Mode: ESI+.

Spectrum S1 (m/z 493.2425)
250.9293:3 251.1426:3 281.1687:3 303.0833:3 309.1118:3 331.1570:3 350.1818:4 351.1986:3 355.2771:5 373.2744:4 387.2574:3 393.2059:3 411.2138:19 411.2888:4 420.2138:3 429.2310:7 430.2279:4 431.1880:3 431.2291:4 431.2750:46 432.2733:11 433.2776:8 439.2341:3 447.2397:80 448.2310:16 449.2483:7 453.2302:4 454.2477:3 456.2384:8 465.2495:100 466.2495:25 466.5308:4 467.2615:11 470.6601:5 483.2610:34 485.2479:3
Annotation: Tentative composition C27H33N4O5+. A better scan would help confirm this. Eluted at 289 s.
Assigned peaks: 465.2495 C26H33N4O4+ | 447.2397 C26H31N4O3+ | 411.2138 C23H29N3O4+•

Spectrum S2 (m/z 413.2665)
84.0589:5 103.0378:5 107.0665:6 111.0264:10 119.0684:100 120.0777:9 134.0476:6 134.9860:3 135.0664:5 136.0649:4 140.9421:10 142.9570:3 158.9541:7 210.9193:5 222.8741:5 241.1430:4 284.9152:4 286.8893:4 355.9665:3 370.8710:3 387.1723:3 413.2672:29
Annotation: Tentative composition C24H38NaO4+. A better scan would help confirm this. Eluted at 329 s.

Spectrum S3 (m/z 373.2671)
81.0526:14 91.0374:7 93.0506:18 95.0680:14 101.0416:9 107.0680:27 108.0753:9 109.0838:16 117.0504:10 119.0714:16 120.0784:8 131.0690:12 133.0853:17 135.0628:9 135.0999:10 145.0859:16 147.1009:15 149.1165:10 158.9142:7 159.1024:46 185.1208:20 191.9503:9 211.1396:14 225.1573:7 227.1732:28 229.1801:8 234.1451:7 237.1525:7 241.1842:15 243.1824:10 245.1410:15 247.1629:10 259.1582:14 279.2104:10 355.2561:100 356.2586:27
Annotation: Precursor loses H2O to 355.2561. Small ions: 159.1024 C8H15O3+, 149.1165 C7H17O3+. Eluted at 329 s.

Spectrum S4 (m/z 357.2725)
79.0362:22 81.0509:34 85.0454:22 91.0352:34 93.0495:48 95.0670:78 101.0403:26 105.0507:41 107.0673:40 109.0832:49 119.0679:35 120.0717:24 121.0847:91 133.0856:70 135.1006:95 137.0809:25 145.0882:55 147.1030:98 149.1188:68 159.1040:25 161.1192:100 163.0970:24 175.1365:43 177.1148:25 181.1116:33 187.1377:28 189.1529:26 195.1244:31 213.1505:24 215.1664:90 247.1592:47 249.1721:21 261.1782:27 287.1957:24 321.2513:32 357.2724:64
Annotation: Precursor loses 2 H2O to 321.2513. Small ions: 135.1006 C6H15O3+. Eluted at 343 s.

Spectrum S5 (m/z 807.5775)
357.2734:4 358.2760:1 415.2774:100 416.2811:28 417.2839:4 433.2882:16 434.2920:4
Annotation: The ion is C48H80NaO8+. A better scan would help confirm this. Much of the strong signal is not assigned to this ion. Eluted at 346 s.

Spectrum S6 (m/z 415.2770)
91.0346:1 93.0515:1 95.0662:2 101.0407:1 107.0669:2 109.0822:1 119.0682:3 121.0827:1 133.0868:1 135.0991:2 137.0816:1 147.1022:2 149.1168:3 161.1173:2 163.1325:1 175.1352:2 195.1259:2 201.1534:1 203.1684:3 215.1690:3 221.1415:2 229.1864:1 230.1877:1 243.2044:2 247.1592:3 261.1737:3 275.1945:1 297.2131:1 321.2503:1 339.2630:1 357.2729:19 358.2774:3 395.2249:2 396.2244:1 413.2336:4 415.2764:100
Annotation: Small ions: 163.1325 C8H19O3+, 149.1168 C7H17O3+, 147.1022 C7H15O3+, 133.0868 C6H13O3+. Eluted at 347 s.

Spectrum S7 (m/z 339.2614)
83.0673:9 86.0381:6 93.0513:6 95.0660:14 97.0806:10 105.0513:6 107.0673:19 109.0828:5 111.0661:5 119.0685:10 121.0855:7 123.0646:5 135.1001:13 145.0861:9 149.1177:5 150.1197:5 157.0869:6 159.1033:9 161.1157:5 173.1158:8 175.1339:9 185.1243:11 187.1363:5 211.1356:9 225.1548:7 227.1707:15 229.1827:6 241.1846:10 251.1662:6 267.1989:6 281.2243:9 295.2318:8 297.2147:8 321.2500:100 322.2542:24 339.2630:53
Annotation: Precursor loses H2O to 321.2500. Small ions: 149.1177 C7H17O3+, 145.0861 C7H13O3+, 121.0855 C5H13O3+, 111.0661 C4H7N4+. Eluted at 347 s.

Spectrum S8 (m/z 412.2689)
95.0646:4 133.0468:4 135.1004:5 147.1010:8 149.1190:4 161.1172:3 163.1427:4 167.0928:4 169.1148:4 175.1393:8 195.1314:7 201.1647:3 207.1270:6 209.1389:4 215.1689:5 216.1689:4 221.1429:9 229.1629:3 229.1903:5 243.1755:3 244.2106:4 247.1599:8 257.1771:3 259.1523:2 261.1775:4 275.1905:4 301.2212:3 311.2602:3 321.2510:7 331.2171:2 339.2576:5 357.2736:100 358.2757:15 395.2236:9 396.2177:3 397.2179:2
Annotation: Tentative composition C22H38NO6+. A better scan would help confirm this. Much of the strong signal is not assigned to this ion. Eluted at 349 s.

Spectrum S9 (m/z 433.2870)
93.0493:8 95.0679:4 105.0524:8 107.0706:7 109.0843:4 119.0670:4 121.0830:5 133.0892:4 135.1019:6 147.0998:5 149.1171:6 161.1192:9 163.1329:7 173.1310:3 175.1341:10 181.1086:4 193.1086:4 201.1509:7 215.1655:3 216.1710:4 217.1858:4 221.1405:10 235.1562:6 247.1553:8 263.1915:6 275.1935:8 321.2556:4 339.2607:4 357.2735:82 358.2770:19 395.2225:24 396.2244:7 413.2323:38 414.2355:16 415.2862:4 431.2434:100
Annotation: Small ions: 163.1329 C8H19O3+, 149.1171 C7H17O3+, 135.1019 C6H15O3+, 107.0706 C4H11O3+. Eluted at 349 s.

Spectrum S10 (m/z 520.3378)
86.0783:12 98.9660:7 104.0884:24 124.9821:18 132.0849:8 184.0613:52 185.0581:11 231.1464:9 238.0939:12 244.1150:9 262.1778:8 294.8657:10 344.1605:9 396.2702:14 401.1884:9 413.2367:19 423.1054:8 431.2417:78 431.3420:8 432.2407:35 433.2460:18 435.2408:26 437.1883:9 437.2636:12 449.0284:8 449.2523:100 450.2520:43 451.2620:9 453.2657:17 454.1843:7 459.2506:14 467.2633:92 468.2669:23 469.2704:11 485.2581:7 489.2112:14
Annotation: Tentative composition C26H51NO7P+. A better scan would help confirm this. Much of the strong signal is not assigned to this ion. Eluted at 354 s.

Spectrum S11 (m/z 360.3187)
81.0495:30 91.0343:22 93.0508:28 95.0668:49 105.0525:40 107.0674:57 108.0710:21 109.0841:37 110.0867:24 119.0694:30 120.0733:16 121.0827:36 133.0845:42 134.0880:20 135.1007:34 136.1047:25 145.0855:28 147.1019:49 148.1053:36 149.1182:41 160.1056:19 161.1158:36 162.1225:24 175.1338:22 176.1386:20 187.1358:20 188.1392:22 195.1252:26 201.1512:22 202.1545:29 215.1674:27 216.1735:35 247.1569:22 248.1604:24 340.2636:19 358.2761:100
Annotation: Small ions: 147.1019 C7H15O3+, 135.1007 C6H15O3+, 119.0694 C5H11O3+. Eluted at 355 s.

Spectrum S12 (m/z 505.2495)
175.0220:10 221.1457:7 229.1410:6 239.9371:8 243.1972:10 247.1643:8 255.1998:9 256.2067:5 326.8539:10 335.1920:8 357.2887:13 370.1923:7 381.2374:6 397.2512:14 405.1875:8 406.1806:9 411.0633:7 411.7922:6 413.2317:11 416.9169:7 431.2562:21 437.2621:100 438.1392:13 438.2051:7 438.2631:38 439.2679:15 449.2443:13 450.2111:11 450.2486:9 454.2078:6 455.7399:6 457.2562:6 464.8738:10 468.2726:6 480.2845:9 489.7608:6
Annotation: Tentative composition C25H37N4O5S+. A better scan would help confirm this. Eluted at 355 s.

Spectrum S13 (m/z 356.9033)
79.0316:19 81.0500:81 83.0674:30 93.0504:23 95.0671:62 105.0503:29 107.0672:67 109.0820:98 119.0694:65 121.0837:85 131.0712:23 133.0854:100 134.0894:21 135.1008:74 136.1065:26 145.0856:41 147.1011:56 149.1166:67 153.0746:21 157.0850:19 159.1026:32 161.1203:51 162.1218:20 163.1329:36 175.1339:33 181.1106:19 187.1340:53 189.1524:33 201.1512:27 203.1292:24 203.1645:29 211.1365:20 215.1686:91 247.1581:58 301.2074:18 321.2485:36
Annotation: Small ions: 149.1166 C7H17O3+, 135.1008 C6H15O3+, 119.0694 C5H11O3+. Eluted at 360 s.

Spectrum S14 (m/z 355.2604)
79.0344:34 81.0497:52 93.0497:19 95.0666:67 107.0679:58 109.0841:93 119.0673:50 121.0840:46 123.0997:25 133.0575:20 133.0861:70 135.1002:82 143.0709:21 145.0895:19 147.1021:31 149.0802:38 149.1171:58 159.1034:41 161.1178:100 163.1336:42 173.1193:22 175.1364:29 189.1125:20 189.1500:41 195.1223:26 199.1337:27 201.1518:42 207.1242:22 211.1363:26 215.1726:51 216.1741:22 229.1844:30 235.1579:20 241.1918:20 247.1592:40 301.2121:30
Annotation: Small ions: 163.1336 C8H19O3+, 161.1178 C8H17O3+, 149.1171 C7H17O3+, 147.1021 C7H15O3+, 143.0709 C7H11O3+, 133.0861 C6H13O3+. Eluted at 361 s.

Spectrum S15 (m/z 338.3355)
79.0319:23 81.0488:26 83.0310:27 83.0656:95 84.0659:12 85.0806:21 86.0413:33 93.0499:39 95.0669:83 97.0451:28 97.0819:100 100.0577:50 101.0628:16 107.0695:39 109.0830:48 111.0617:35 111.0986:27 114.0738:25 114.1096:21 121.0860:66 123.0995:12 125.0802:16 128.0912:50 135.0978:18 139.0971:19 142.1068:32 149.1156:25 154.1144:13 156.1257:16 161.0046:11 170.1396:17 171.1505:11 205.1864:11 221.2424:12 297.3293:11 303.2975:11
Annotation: Precursor loses H2O + NH3 to 303.2975. Small ions: 121.0860 C5H13O3+, 107.0695 C4H11O3+. Eluted at 362 s.

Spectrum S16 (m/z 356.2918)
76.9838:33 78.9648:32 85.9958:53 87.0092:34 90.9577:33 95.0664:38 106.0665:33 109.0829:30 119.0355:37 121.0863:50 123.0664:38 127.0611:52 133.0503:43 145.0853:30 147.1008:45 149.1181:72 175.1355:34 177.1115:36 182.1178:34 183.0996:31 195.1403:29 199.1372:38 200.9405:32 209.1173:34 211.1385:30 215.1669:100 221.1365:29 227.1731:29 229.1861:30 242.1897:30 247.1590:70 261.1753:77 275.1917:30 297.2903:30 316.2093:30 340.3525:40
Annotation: Small ions: 149.1181 C7H17O3+, 121.0863 C5H13O3+. Eluted at 373 s.

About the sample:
Mass spectrometer: maXis
Medium: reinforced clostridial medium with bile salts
Strain: Fusobacterium nucleatum subsp. polymorphum F0401
Run type: medium control
Extract: methanol
Time: 72 h anaerobic incubation
Method: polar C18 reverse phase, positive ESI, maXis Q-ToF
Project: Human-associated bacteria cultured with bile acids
